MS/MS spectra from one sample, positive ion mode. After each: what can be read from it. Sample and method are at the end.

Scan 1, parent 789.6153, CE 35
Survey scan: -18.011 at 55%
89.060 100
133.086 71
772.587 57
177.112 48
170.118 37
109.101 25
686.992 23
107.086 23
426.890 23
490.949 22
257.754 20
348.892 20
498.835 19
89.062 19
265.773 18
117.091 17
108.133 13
Ion formula probably C40H86NO13+. What was isolated is the M+1 isotope of that ion. Confidence 0.72. Retention time: 8.1 min.

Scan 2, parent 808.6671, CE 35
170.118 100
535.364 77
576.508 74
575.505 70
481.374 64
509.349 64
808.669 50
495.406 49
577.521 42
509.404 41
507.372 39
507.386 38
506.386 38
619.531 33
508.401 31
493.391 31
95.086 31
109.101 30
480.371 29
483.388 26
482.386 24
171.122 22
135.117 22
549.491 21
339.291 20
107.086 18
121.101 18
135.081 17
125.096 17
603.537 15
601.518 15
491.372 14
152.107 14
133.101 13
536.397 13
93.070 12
Ion formula probably C48H90NO8+. A better scan would help confirm this. Confidence 0.74. The spectrum may be mixed. Retention time: 8.1 min.
Assigned peaks: 808.669 C48H90NO8+ (precursor); 619.531 C39H71O5+ (C9H19NO3 lost); 603.537 C39H71O4+; 601.518 C39H69O4+; 577.521 C37H69O4+; 575.505 C37H67O4+; 536.397 C31H54NO6+; 509.404 C27H57O8+; 509.349 C29H49O7+; 508.401 C30H54NO5+; 506.386 C30H52NO5+; 495.406 C30H55O5+; 491.372 C30H51O5+; 482.386 C28H52NO5+; 481.374 C25H53O8+; 480.371 C28H50NO5+; 339.291 C21H39O3+; 170.118 C9H16NO2+; 152.107 C9H14NO+; 135.117 C10H15+; 135.081 C9H11O+; 125.096 C8H13O+; 121.101 C9H13+; 109.101 C8H13+; 107.086 C8H11+; 95.086 C7H11+; 93.070 C7H9+

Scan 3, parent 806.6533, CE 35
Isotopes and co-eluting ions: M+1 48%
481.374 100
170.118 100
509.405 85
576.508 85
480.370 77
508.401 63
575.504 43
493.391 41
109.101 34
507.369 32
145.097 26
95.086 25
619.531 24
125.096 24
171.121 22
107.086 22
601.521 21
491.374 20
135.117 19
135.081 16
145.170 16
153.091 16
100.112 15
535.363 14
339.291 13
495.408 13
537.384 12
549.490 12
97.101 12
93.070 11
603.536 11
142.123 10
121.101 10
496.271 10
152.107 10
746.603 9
Ion formula probably C48H88NO8+. A better scan would help confirm this. Confidence 0.78. Retention time: 8.0 min.
Assigned peaks: 619.531 C39H71O5+ (C9H17NO3 lost); 603.536 C39H71O4+; 601.521 C39H69O4+; 575.504 C37H67O4+; 549.490 C35H65O4+; 535.363 C31H51O7+; 509.405 C27H57O8+; 508.401 C30H54NO5+; 507.369 C30H51O6+; 493.391 C30H53O5+; 491.374 C30H51O5+; 481.374 C25H53O8+; 480.370 C28H50NO5+; 339.291 C21H39O3+; 170.118 C9H16NO2+; 153.091 C9H13O2+; 152.107 C9H14NO+; 135.117 C10H15+; 135.081 C9H11O+; 125.096 C8H13O+; 121.101 C9H13+; 109.101 C8H13+; 107.086 C8H11+; 97.101 C7H13+; 95.086 C7H11+; 93.070 C7H9+

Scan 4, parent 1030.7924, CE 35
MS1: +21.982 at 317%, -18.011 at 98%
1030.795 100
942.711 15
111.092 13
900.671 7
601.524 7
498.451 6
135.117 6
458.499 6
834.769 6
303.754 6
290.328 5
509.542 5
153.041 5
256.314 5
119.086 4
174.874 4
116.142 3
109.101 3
Small ions: 135.117 C10H15+, 119.086 C9H11+, 111.092 C6H11N2+, 109.101 C8H13+. No confident formula. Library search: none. Retention time: 8.1 min.

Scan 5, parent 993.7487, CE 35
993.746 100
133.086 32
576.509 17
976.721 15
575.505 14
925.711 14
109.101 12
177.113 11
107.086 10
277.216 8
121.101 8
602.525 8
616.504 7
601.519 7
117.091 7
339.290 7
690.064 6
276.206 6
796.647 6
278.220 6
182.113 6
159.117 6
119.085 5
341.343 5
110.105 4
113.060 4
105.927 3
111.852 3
Losses from the precursor: NH3 to 976.721. Small ions: 159.117 C12H15+, 121.101 C9H13+, 119.085 C9H11+, 117.091 C6H13O2+, 113.060 C6H9O2+, 109.101 C8H13+, 107.086 C8H11+. No confident formula. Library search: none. The spectrum may be mixed. Retention time: 8.1 min.

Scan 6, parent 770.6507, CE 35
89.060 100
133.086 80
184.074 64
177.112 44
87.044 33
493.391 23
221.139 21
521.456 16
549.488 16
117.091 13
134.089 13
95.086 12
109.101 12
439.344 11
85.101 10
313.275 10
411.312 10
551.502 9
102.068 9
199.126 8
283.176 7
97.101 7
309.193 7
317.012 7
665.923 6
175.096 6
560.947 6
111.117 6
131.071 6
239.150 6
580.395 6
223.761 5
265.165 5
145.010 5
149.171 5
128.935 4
Small ions: 131.071 C6H11O3+, 117.091 C6H13O2+, 111.117 C8H15+, 109.101 C8H13+, 97.101 C7H13+, 95.086 C7H11+, 89.060 C4H9O2+, 87.044 C4H7O2+, 85.101 C6H13+. No confident formula. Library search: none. The spectrum may be mixed. Retention time: 8.1 min.

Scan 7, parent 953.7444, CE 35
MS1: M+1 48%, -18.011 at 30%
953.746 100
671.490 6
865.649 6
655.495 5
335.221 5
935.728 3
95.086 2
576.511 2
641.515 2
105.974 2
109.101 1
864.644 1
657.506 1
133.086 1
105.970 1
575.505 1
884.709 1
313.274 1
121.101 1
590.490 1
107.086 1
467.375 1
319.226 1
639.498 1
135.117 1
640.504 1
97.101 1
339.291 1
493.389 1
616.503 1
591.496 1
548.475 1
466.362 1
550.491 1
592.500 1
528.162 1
Small ions: 135.117 C10H15+, 121.101 C9H13+, 109.101 C8H13+, 107.086 C8H11+, 97.101 C7H13+, 95.086 C7H11+. No confident formula. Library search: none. Retention time: 8.0 min.

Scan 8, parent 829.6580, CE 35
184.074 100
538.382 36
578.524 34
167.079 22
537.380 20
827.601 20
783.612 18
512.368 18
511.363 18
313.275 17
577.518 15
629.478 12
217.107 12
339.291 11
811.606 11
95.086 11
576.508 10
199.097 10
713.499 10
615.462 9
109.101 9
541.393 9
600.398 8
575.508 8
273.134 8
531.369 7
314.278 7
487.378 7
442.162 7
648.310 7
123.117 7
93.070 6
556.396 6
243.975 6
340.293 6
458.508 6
Small ions: 123.117 C9H15+, 109.101 C8H13+, 95.086 C7H11+, 93.070 C7H9+. No confident formula. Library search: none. Retention time: 8.0 min.

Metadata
Organism: Homo sapiens
MS platform: Obitrap ID-X Tribrid
Clinical group: deceased body donor
Method: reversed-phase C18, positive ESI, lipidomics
Decomposition stage: Fresh
Time: 2-10 days (fresh, pre-placement)
Material: tibial bone
Data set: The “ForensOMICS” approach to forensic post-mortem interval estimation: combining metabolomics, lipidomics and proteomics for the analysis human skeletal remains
